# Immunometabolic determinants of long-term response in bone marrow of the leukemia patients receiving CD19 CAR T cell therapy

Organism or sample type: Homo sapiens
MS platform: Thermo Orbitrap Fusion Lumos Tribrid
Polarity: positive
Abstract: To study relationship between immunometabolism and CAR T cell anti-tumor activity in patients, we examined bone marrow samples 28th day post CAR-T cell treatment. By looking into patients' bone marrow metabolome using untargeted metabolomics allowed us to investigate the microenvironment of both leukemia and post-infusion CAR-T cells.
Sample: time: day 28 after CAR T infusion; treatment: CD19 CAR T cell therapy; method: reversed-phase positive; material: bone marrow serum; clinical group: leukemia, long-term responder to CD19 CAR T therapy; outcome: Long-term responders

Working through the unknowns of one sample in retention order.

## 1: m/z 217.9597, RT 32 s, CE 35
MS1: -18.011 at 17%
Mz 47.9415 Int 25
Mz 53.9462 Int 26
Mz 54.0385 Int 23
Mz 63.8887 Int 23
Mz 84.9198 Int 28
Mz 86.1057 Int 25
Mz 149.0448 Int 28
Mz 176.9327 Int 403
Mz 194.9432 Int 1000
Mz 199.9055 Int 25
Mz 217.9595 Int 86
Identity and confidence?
Reads as salt cluster ion (C4H7NO3NaK2+). Confidence 0.97.

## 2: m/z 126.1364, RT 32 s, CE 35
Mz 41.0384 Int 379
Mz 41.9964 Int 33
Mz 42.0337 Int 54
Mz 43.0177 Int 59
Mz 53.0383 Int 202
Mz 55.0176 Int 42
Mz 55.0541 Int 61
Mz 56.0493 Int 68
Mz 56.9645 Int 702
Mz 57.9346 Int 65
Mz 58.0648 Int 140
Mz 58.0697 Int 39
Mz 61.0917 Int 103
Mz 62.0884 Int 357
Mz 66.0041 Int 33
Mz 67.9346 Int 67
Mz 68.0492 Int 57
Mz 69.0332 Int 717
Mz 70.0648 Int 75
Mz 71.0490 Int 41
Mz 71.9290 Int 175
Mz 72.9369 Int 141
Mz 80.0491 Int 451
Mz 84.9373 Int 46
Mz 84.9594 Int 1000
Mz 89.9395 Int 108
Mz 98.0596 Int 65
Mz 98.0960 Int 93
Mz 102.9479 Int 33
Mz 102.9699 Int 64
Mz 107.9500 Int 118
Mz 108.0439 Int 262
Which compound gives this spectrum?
No confident formula. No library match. The spectrum may be mixed.

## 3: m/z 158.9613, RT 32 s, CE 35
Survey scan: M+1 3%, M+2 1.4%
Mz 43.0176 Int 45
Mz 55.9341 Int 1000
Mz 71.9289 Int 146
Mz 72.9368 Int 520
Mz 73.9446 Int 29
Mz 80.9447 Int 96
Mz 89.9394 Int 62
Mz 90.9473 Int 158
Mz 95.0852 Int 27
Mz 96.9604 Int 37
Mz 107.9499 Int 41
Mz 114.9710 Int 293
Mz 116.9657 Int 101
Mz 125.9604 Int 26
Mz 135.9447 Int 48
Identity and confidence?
Likely inorganic or metal-containing ion. Confidence 0.80.
